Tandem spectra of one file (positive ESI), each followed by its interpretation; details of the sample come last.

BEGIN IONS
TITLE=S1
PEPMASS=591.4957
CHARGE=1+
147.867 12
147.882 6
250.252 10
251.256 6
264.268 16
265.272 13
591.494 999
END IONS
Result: Ion formula C35H68NaO5+; adduct and structure open. This ion alone may not settle the call. Elutes at 11.8 min. Collision energy 25.

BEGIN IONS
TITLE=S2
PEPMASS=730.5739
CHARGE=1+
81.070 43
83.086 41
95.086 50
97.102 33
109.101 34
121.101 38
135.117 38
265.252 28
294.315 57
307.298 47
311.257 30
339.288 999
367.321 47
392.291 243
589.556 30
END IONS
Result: Ion formula C41H81NO7P+; adduct and structure open. Elutes at 11.8 min. Collision energy 25.

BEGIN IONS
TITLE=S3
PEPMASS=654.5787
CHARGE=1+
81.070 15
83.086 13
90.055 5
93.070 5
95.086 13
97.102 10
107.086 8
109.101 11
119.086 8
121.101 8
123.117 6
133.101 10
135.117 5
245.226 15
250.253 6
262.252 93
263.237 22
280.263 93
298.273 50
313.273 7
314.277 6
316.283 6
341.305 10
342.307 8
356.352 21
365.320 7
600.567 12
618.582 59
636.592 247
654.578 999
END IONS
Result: Ion formula probably C41H77NNaO3+. This ion alone may not settle the call. Elutes at 11.8 min. Collision energy 25.

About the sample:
Sample origin: Mus musculus
Acquired on: Thermo Q Exactive Plus Orbitrap
Genotype: wild type
Material: liver
Treatment: 24 h fasting then N-acetylcysteine
Time: 3 h NAC
Method: positive mode, reversed phase C18
Sample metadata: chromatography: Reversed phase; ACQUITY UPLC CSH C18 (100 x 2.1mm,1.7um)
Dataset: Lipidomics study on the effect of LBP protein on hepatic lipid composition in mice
